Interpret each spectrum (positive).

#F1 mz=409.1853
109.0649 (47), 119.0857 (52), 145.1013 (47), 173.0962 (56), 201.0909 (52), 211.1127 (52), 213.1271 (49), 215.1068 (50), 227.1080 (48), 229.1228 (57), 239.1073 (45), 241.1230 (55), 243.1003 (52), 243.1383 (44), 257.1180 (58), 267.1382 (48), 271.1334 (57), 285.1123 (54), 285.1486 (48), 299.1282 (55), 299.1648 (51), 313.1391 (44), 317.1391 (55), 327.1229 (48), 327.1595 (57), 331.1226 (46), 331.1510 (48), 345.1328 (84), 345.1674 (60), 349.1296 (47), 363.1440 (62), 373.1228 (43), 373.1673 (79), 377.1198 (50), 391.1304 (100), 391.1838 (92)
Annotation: Likely formula C21H28O8 ([M+H]+, ion C21H29O8+). Eluted at 5.4 min.
Annotated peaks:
  109.0649 C7H9O+
  119.0857 C9H11+
  173.0962 C12H13O+
  201.0909 C13H13O2+
  211.1127 C15H15O+
  213.1271 C15H17O+
  215.1068 C14H15O2+
  229.1228 C15H17O2+
  241.1230 C16H17O2+
  243.1383 C16H19O2+
  257.1180 C16H17O3+
  267.1382 C18H19O2+
  271.1334 C17H19O3+
  285.1486 C18H21O3+
  299.1282 C18H19O4+
  299.1648 C19H23O3+
  317.1391 C18H21O5+ (C3H8O3 lost)
  327.1229 C19H19O5+ (C2H10O3 lost)
  327.1595 C20H23O4+ (CH6O4 lost)
  345.1328 C19H21O6+ (C2H8O2 lost)
  363.1440 C19H23O7+ (C2H6O lost)

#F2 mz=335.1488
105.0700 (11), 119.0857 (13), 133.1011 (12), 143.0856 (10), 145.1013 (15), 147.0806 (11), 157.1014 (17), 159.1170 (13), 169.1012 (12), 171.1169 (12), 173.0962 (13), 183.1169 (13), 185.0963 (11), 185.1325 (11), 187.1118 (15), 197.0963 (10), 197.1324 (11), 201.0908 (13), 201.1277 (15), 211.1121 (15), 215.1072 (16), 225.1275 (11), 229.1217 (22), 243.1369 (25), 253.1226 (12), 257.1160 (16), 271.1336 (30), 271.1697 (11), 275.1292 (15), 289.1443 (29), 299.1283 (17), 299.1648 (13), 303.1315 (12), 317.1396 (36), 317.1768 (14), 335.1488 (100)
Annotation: Likely formula C18H22O6 ([M+H]+, ion C18H23O6+). Eluted at 5.4 min.
Annotated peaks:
  105.0700 C8H9+
  119.0857 C9H11+
  133.1011 C10H13+
  143.0856 C11H11+
  147.0806 C10H11O+
  157.1014 C12H13+
  159.1170 C12H15+
  169.1012 C13H13+
  171.1169 C13H15+
  173.0962 C12H13O+
  183.1169 C14H15+
  185.0963 C13H13O+
  185.1325 C14H17+
  187.1118 C13H15O+
  197.0963 C14H13O+
  197.1324 C15H17+
  201.0908 C13H13O2+
  201.1277 C14H17O+
  211.1121 C15H15O+
  215.1072 C14H15O2+
  225.1275 C16H17O+
  229.1217 C15H17O2+
  253.1226 C17H17O2+ (CH6O4 lost)
  271.1336 C17H19O3+ (CH2O2 + H2O lost)
  289.1443 C17H21O4+ (CH2O2 lost)
  299.1283 C18H19O4+ (2 H2O lost)
  335.1488 C18H23O6+ (precursor)

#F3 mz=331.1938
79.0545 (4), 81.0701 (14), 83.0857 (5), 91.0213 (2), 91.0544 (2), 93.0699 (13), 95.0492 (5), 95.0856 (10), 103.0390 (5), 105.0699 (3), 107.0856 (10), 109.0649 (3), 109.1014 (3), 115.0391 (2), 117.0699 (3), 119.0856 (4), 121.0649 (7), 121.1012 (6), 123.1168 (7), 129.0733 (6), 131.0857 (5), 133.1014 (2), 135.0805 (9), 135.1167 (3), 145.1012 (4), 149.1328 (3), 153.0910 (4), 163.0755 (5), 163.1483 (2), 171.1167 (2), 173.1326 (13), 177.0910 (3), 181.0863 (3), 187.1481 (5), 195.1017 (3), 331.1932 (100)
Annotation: Formula candidates: C17H31O4S+ (100% of fragment height); C20H28ClN2+ (79% of fragment height). The first would be C17H30O4S as [M+H]+. Under C17H31O4S+: fragment formulas: 195.1017 C11H15O3+, 187.1481 C14H19+, 181.0863 C10H13O3+, 177.0910 C11H13O2+, 173.1326 C13H17+, 171.1167 C13H15+, 163.1483 C12H19+, 163.0755 C10H11O2+, 153.0910 C9H13O2+, 149.1328 C11H17+, 135.1167 C10H15+, 135.0805 C9H11O+, 133.1014 C10H13+, 131.0857 C10H11+, 129.0733 C7H13S+, 123.1168 C9H15+, 121.1012 C9H13+, 121.0649 C8H9O+, 119.0856 C9H11+, 117.0699 C9H9+, 115.0391 C5H7O3+, 109.1014 C8H13+, 109.0649 C7H9O+, 107.0856 C8H11+, 105.0699 C8H9+, 103.0390 C4H7O3+, 95.0856 C7H11+, 95.0492 C6H7O+, 93.0699 C7H9+, 91.0544 C7H7+, 91.0213 C3H7OS+, 83.0857 C6H11+, 81.0701 C6H9+, 79.0545 C6H7+. Eluted at 5.4 min.

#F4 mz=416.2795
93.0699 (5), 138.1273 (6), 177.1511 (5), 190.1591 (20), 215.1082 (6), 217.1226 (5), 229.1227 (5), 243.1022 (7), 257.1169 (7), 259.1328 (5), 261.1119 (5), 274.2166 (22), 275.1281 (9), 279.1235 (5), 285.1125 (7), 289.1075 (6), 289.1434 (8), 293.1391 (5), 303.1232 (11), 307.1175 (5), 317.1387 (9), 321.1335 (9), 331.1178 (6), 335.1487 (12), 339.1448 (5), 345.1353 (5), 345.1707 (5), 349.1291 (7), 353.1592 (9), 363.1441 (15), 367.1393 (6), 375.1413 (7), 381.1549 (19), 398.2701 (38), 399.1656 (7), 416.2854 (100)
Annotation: Precursor loses H2O to 398.2701. Formula candidates: C25H38NO4+ (40% of fragment height). The first would be C25H37NO4 as [M+H]+. Under C25H38NO4+: peaks explained: 398.2701 C25H36NO3+, 289.1434 C17H21O4+, 275.1281 C16H19O4+, 274.2166 C18H28NO+, 261.1119 C15H17O4+, 259.1328 C16H19O3+, 257.1169 C16H17O3+, 243.1022 C15H15O3+, 229.1227 C15H17O2+, 217.1226 C14H17O2+, 190.1591 C13H20N+, 138.1273 C9H16N+, 93.0699 C7H9+. Eluted at 5.5 min.

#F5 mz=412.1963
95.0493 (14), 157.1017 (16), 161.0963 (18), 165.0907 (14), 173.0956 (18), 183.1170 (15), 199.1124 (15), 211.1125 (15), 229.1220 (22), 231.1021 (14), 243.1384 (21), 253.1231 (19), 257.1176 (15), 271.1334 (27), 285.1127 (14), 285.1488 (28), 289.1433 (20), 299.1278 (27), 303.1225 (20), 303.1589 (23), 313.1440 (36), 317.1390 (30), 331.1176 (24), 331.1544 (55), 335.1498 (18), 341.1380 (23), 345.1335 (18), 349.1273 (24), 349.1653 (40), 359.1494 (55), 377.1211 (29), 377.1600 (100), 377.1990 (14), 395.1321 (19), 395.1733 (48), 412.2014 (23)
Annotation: Likely formula C20H26O8 ([M+NH4]+, ion C20H30NO8+). A better scan would help confirm this. Eluted at 5.5 min.
Annotated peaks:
  95.0493 C6H7O+
  157.1017 C12H13+
  161.0963 C11H13O+
  165.0907 C10H13O2+
  173.0956 C12H13O+
  183.1170 C14H15+
  199.1124 C14H15O+
  211.1125 C15H15O+
  229.1220 C15H17O2+
  231.1021 C14H15O3+
  243.1384 C16H19O2+
  253.1231 C17H17O2+
  271.1334 C17H19O3+
  285.1127 C17H17O4+
  285.1488 C18H21O3+
  289.1433 C17H21O4+
  299.1278 C18H19O4+
  303.1225 C17H19O5+
  303.1589 C18H23O4+
  313.1440 C19H21O4+ (CH9NO4 lost)
  317.1390 C18H21O5+ (C2H9NO3 lost)
  331.1176 C18H19O6+ (C2H11NO2 lost)
  331.1544 C19H23O5+ (CH7NO3 lost)
  335.1498 C18H23O6+ (C2H7NO2 lost)
  341.1380 C20H21O5+ (H9NO3 lost)
  345.1335 C19H21O6+ (CH9NO2 lost)
  349.1653 C19H25O6+ (CH5NO2 lost)
  359.1494 C20H23O6+ (2 H2O + NH3 lost)
  377.1600 C20H25O7+ (H2O + NH3 lost)
  412.2014 C20H30NO8+ (precursor)

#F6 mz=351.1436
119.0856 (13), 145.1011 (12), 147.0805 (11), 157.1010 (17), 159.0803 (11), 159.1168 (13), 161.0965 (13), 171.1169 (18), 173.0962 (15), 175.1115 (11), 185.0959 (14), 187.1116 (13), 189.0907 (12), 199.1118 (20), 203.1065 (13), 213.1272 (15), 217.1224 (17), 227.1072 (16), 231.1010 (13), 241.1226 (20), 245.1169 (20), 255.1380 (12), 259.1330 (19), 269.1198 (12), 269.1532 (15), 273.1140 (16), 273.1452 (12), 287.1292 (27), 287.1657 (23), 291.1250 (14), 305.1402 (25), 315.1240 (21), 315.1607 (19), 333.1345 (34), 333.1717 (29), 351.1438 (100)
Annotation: Likely formula C18H22O7 ([M+H]+, ion C18H23O7+). Eluted at 5.6 min.
Annotated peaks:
  119.0856 C9H11+
  147.0805 C10H11O+
  157.1010 C12H13+
  159.0803 C11H11O+
  159.1168 C12H15+
  161.0965 C11H13O+
  171.1169 C13H15+
  173.0962 C12H13O+
  175.1115 C12H15O+
  185.0959 C13H13O+
  187.1116 C13H15O+
  189.0907 C12H13O2+
  199.1118 C14H15O+
  203.1065 C13H15O2+
  213.1272 C15H17O+
  217.1224 C14H17O2+
  227.1072 C15H15O2+
  231.1010 C14H15O3+
  241.1226 C16H17O2+
  245.1169 C15H17O3+
  255.1380 C17H19O2+ (CH4O5 lost)
  259.1330 C16H19O3+ (C2H4O4 lost)
  351.1438 C18H23O7+ (precursor)
Candidates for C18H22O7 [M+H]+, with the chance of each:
  CCc1oc(=O)cc2c1CC1OC(=O)C3(C)C(O)C(O)C(O)C2(C)C13 8%
  CC1C(=O)OC2CC34C5CC(C(C)(C)C)C3C(=O)OC4(C(=O)O5)C21O 5%
  none of these 87%

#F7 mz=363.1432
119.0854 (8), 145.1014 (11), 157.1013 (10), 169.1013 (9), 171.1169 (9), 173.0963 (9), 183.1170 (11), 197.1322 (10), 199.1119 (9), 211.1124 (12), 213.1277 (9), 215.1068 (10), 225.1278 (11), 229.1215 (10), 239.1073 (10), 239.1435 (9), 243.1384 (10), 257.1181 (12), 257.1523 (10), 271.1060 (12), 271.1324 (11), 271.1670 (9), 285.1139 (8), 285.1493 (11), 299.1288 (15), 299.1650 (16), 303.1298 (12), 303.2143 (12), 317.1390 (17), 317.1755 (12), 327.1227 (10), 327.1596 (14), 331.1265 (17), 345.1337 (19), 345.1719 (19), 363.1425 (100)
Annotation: Likely formula C19H22O7 ([M+H]+, ion C19H23O7+). Eluted at 5.6 min.
Annotated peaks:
  119.0854 C9H11+
  157.1013 C12H13+
  169.1013 C13H13+
  171.1169 C13H15+
  173.0963 C12H13O+
  183.1170 C14H15+
  197.1322 C15H17+
  199.1119 C14H15O+
  211.1124 C15H15O+
  213.1277 C15H17O+
  215.1068 C14H15O2+
  225.1278 C16H17O+
  229.1215 C15H17O2+
  239.1073 C16H15O2+
  239.1435 C17H19O+
  243.1384 C16H19O2+
  257.1181 C16H17O3+
  271.1324 C17H19O3+ (C2H4O4 lost)
  285.1493 C18H21O3+ (CH2O4 lost)
  299.1288 C18H19O4+ (CH2O2 + H2O lost)
  317.1390 C18H21O5+ (CH2O2 lost)
  327.1227 C19H19O5+ (2 H2O lost)
  345.1337 C19H21O6+ (H2O lost)
  363.1425 C19H23O7+ (precursor)

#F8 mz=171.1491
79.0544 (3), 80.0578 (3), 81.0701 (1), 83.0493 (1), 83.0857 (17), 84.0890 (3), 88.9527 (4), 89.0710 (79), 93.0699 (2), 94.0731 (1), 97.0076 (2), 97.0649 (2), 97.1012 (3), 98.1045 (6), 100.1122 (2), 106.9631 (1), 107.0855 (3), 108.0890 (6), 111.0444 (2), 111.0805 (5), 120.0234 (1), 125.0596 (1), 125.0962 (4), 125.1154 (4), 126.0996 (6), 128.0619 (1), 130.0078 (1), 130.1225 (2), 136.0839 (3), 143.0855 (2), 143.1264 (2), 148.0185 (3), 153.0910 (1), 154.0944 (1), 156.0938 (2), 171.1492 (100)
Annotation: Likely formula C9H18N2O ([M+H]+, ion C9H19N2O+). Eluted at 5.6 min.
Annotated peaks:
  83.0857 C6H11+ (C3H8N2O lost)
  89.0710 C3H9N2O+ (C6H10 lost)
  111.0805 C7H11O+ (C2H8N2 lost)
  125.0962 C8H13O+ (CH6N2 lost)
  171.1492 C9H19N2O+ (precursor)
Candidates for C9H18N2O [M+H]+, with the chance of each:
  2-amino-N-cyclohexylpropanamide, CC(N)C(=O)NC1CCCCC1 7%
  2-(methylamino)-N-(1-methylcyclopentyl)acetamide, CNCC(=O)NC1(C)CCCC1 4%
  1-Cyclohexyl-3-ethylurea, CCNC(=O)NC1CCCCC1 4%
  none of these 85%

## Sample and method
Source given for the study: environmental samples
Mass spectrometer: Q Exactive
Sample: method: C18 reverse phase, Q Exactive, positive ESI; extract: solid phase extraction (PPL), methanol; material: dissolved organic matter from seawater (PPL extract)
Data set: Lab ETNP 2017 and 2018
Keywords: DOM, marine metabolomes
Accession: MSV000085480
